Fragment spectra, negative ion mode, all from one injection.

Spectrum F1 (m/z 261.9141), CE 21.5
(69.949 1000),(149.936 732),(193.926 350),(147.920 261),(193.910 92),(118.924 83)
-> Reads as inorganic or metal-containing ion. (p = 0.65). It comes off at 24.3 min.

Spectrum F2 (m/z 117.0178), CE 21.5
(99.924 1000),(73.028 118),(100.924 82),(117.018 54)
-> Reads as inorganic or metal-containing ion. (p = 0.80) The spectrum may be mixed. It comes off at 24.4 min.

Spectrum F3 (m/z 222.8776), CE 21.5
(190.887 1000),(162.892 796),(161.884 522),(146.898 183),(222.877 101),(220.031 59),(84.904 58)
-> Reads as inorganic or metal-containing ion. (p = 0.80). It comes off at 24.3 min.

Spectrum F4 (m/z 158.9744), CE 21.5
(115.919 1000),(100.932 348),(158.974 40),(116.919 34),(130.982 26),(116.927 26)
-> Reads as inorganic or metal-containing ion. (p = 0.80). It comes off at 24.3 min.

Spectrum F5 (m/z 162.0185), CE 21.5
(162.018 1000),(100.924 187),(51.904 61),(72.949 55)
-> Reads as inorganic or metal-containing ion. This scan alone may not settle the call. (p = 0.78). It comes off at 24.3 min.

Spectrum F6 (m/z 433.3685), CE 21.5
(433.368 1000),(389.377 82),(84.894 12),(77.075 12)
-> Ion formula probably C28H49O3-. (p = 0.88). It comes off at 24.3 min.
Fragment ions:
389.377 C27H49O-
433.368 precursor

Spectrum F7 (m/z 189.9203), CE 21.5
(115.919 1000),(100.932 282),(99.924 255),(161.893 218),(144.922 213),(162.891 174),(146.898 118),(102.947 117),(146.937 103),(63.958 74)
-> Reads as inorganic or metal-containing ion. (p = 0.80). It comes off at 24.4 min.

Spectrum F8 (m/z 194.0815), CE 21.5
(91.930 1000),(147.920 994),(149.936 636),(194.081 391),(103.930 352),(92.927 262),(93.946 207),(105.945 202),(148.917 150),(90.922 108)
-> Reads as inorganic or metal-containing ion. (p = 0.80) The spectrum may be mixed. It comes off at 24.3 min.

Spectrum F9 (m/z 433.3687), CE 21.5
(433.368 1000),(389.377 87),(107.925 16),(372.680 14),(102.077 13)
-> C28H49O3-; most likely C28H50O3 as [M-H]-. No structure assigned. It comes off at 24.4 min.

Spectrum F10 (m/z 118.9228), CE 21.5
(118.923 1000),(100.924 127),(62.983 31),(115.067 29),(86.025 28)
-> Reads as inorganic or metal-containing ion. (p = 0.65) The spectrum may be mixed. It comes off at 24.3 min.

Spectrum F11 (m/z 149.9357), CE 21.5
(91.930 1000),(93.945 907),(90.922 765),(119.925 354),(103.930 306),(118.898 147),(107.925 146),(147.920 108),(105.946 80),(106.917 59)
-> Reads as inorganic or metal-containing ion. (p = 0.80). It comes off at 24.3 min.

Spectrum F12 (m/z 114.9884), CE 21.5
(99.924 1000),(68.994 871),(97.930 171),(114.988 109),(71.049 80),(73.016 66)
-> Reads as inorganic or metal-containing ion. This scan alone may not settle the call. (p = 0.78) The spectrum may be mixed. It comes off at 24.3 min.

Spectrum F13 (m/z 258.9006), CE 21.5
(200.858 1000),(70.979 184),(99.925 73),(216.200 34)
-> Reads as inorganic or metal-containing ion. This scan alone may not settle the call. (p = 0.78). It comes off at 24.3 min.

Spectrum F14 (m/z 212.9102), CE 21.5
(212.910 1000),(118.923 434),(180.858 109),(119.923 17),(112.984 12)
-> Reads as inorganic or metal-containing ion. (p = 0.80). It comes off at 24.3 min.

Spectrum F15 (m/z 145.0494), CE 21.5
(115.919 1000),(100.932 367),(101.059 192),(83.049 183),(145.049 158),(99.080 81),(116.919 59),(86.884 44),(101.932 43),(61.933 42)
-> Reads as inorganic or metal-containing ion. This scan alone may not settle the call. (p = 0.78) The spectrum may be mixed. It comes off at 24.4 min.

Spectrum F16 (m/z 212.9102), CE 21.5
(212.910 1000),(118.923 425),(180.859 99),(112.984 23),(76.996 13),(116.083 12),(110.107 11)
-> Reads as inorganic or metal-containing ion. (p = 0.80). It comes off at 24.4 min.

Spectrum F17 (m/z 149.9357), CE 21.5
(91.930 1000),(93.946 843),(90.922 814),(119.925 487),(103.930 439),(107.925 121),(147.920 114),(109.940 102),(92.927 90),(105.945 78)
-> Reads as inorganic or metal-containing ion. (p = 0.80). It comes off at 24.4 min.

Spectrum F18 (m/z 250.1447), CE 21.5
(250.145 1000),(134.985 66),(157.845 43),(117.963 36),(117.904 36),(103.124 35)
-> Reads as inorganic or metal-containing ion. This scan alone may not settle the call. (p = 0.78). It comes off at 24.3 min.

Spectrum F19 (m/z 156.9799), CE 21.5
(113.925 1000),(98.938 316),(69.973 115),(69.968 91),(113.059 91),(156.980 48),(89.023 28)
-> Reads as inorganic or metal-containing ion. (p = 0.80). It comes off at 24.3 min.

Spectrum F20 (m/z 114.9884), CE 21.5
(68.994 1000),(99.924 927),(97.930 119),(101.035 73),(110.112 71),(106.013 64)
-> Reads as inorganic or metal-containing ion. This scan alone may not settle the call. (p = 0.78) The spectrum may be mixed. It comes off at 24.4 min.

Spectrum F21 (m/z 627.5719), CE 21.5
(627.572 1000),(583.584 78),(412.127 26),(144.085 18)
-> Ion formula probably C42H75O3-. This scan alone may not settle the call. It comes off at 24.4 min.

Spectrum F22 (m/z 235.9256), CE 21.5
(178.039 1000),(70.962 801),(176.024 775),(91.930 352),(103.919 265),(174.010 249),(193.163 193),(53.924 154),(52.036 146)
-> Reads as inorganic or metal-containing ion. This scan alone may not settle the call. (p = 0.78). It comes off at 24.3 min.

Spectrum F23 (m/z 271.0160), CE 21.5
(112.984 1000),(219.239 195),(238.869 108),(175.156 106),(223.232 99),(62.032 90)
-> Reads as inorganic or metal-containing ion. This scan alone may not settle the call. (p = 0.78). It comes off at 24.3 min.

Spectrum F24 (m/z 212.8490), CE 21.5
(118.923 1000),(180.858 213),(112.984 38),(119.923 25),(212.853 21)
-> Reads as inorganic or metal-containing ion. (p = 0.80) The spectrum may be mixed. It comes off at 24.3 min.

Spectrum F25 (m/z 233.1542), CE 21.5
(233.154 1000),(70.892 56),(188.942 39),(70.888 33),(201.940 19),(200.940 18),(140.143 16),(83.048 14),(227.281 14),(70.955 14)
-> Reads as inorganic or metal-containing ion. This scan alone may not settle the call. (p = 0.78). It comes off at 24.3 min.

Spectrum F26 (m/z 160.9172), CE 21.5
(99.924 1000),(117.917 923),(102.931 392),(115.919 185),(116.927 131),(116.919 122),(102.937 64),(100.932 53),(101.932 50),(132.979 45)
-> Reads as inorganic or metal-containing ion. (p = 0.80) The spectrum may be mixed. It comes off at 24.3 min.

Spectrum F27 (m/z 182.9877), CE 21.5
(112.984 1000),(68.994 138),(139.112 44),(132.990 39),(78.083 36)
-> Reads as inorganic or metal-containing ion. This scan alone may not settle the call. (p = 0.78). It comes off at 24.4 min.

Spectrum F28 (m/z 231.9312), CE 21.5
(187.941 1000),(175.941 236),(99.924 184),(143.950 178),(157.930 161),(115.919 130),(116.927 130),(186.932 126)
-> Reads as inorganic or metal-containing ion. (p = 0.80). It comes off at 24.4 min.

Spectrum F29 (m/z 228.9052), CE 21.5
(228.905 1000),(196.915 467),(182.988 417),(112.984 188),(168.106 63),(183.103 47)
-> Reads as inorganic or metal-containing ion. (p = 0.80). It comes off at 24.3 min.

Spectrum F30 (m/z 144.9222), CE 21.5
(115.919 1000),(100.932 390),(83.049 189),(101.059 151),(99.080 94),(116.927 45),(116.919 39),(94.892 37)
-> Reads as inorganic or metal-containing ion. (p = 0.80). It comes off at 24.4 min.

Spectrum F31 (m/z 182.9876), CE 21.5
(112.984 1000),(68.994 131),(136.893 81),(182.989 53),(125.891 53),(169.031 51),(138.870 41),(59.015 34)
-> Reads as inorganic or metal-containing ion. This scan alone may not settle the call. (p = 0.78). It comes off at 24.3 min.

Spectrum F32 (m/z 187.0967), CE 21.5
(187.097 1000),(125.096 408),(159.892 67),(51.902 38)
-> Reads as inorganic or metal-containing ion. This scan alone may not settle the call. (p = 0.78). It comes off at 24.4 min.

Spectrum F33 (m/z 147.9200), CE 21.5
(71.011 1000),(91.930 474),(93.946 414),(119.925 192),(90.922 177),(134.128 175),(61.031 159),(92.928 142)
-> Reads as inorganic or metal-containing ion. (p = 0.80). It comes off at 24.5 min.

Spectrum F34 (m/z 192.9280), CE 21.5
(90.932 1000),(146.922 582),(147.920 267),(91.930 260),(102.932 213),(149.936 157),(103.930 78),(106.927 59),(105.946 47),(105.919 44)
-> Reads as inorganic or metal-containing ion. (p = 0.80). It comes off at 24.4 min.

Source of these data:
Sample origin: Solanum lycopersicum
Instrument: Thermo Q Exactive Plus Orbitrap
Run details: strain: Moneymaker; treatment: control (no waterlogging); material: roots; extract: isopropanol/chloroform/methanol lipid extraction; method: C30 reversed phase, negative mode; chromatography: Reversed phase; Thermo Accucore C30 (150 x 2.1mm,2.6um)
Dataset: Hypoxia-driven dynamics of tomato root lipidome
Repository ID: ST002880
